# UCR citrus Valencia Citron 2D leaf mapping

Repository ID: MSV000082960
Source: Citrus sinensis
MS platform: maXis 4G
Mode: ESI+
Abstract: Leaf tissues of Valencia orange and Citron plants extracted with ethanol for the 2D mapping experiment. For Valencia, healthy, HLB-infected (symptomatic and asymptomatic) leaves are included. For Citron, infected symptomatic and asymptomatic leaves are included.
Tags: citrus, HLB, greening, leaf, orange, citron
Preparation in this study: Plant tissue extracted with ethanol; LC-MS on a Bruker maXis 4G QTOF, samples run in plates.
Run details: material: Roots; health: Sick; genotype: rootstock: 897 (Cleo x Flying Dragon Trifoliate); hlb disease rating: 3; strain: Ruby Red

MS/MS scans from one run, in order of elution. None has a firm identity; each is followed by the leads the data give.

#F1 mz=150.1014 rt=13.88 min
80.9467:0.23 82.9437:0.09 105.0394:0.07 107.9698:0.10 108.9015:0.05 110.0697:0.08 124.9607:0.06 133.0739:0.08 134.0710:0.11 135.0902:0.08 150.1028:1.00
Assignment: Tentative composition C8H12N3+. A better scan would help confirm this.

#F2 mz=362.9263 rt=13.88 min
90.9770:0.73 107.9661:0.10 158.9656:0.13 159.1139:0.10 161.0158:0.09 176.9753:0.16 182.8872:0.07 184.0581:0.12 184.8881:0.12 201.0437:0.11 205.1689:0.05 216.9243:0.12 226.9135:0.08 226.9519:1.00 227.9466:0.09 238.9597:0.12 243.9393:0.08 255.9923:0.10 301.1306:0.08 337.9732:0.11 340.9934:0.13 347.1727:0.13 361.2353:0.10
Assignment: Likely inorganic or metal-containing ion. A better scan would help confirm this. Estimated probability 0.76.

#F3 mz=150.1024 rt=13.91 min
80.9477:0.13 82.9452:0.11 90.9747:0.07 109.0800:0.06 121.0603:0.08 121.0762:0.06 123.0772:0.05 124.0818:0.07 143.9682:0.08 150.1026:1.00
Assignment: Tentative composition C8H12N3+. A better scan would help confirm this.

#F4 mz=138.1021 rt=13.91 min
80.0504:0.06(C5H6N+ loss of C2H6N2) 80.9510:0.10 111.0913:0.04(C6H11N2+ loss of HCN) 121.0773:0.06(C7H9N2+ loss of NH3) 138.1028:1.00(C7H12N3+ (precursor))
Assignment: Likely formula C7H11N3 ([M+H]+, ion C7H12N3+). Estimated probability 0.92.
Possible structures for C7H11N3 [M+H]+ (probability): 4,5,6,7-tetrahydro-1H-indazol-5-amine, NC1CCc2[nH]ncc2C1: 0.10; 4-methanimidoyl-5-methyliminopenta-1,3-dien-3-amine, C=CC(N)=C(C=N)C=NC: 0.05; 4-cyclopropyl-3-methyl-1,4-dihydropyrazol-5-imine, CC1=NNC(=N)C1C1CC1: 0.04; other: 0.81

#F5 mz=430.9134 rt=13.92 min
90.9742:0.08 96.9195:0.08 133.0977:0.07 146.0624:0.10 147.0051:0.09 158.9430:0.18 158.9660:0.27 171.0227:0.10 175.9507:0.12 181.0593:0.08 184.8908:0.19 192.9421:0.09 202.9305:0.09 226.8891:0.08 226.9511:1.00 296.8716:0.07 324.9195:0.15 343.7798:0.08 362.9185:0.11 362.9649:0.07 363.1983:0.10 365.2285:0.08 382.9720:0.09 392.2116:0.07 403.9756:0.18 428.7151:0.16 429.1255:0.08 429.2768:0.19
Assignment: Likely inorganic or metal-containing ion. A better scan would help confirm this. Estimated probability 0.74.

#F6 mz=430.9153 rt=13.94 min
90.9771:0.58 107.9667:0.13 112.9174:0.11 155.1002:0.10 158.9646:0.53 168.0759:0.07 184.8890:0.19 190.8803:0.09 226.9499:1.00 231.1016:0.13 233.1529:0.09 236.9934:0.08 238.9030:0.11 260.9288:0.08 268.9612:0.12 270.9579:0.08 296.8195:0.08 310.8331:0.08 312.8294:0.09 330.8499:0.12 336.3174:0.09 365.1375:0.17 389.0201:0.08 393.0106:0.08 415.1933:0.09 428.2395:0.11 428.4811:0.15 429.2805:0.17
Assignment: Likely inorganic or metal-containing ion. A better scan would help confirm this. Estimated probability 0.69.

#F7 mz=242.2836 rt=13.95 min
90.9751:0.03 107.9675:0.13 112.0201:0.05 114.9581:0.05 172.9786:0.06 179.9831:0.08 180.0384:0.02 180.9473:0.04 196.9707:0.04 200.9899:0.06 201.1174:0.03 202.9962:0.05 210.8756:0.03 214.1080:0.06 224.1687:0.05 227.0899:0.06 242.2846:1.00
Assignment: Tentative composition C16H36N+.

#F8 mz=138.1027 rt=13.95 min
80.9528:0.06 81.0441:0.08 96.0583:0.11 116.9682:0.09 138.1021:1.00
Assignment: Likely formula C7H11N3 ([M+H]+, ion C7H12N3+).

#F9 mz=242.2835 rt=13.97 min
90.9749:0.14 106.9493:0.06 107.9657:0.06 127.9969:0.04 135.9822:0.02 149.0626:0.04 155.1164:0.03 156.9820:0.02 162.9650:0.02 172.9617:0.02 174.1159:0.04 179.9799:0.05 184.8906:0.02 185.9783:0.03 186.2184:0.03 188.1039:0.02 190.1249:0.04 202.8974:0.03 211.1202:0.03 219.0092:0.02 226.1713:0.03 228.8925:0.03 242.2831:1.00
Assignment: Ion formula C16H36N+; adduct and structure open. A better scan would help confirm this.

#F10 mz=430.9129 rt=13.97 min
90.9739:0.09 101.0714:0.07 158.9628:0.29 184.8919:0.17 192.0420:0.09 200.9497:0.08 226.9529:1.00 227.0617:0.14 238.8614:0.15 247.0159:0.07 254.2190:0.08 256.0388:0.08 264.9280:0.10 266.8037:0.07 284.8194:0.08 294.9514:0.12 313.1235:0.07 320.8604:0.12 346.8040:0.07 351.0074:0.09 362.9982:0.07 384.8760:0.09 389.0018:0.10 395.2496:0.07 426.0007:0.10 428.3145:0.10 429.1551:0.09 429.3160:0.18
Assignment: Likely inorganic or metal-containing ion. A better scan would help confirm this. Estimated probability 0.78.

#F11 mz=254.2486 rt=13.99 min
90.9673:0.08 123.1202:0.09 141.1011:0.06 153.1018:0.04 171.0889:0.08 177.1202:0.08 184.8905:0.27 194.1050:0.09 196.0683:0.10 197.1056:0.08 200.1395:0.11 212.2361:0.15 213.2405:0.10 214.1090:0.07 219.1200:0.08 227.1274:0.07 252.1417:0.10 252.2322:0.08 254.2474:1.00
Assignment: Tentative composition C16H32NO+. A better scan would help confirm this.

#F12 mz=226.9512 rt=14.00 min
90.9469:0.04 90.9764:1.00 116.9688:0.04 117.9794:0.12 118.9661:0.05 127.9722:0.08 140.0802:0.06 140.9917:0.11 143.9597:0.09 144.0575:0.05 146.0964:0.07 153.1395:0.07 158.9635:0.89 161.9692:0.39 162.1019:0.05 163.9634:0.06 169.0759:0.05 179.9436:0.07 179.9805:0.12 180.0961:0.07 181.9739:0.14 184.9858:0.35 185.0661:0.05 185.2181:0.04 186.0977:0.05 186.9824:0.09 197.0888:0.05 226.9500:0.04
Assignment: Likely inorganic or metal-containing ion. Estimated probability 0.80.

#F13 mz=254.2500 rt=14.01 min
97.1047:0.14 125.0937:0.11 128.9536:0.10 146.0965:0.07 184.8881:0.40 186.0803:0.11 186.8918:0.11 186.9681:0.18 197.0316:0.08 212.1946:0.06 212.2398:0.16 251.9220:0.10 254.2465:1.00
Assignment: Tentative composition C16H32NO+. A better scan would help confirm this.

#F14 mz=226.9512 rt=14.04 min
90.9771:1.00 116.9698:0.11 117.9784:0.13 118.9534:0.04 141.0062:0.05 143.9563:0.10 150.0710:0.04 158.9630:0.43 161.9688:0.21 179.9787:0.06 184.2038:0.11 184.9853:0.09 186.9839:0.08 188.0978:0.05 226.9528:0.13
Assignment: Likely inorganic or metal-containing ion. Estimated probability 0.80.

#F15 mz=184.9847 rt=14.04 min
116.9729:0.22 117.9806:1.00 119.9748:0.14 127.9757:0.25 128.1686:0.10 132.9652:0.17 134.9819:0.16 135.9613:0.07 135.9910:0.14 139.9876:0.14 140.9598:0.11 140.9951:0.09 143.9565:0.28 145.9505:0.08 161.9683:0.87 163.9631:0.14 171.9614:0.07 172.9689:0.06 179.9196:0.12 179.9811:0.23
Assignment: Likely inorganic or metal-containing ion. Estimated probability 0.80.

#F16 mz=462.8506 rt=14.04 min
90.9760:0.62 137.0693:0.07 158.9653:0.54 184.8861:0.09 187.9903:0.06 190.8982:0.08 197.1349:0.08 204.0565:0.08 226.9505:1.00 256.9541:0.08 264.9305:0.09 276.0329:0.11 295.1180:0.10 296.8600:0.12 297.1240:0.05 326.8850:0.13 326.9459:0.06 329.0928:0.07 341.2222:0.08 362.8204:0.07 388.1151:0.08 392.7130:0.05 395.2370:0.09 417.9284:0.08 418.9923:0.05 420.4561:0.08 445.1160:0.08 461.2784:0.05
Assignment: Likely inorganic or metal-containing ion. A better scan would help confirm this. Estimated probability 0.70.

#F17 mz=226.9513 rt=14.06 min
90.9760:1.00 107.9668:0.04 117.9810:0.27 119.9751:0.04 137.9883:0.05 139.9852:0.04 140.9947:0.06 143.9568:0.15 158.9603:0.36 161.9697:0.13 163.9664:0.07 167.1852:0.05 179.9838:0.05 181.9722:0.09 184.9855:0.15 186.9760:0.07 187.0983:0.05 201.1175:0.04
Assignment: Likely inorganic or metal-containing ion. Estimated probability 0.80.

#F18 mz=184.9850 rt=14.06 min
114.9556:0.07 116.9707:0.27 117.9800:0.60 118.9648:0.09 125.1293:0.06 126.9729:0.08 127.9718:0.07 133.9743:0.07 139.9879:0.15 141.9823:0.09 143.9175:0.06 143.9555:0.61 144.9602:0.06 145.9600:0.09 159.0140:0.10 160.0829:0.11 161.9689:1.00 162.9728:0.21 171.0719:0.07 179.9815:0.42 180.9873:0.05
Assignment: Likely inorganic or metal-containing ion. Estimated probability 0.80.

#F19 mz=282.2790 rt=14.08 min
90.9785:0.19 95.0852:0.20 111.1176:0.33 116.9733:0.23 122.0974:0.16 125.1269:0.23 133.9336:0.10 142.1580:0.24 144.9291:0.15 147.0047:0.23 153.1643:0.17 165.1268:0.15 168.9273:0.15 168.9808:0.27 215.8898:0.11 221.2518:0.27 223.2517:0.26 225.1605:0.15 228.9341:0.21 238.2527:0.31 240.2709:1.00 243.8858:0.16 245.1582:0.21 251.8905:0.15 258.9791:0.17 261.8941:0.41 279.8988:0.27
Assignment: By mass alone: 153.1643 C11H21+, 142.1580 C9H20N+, 111.1176 C8H15+.
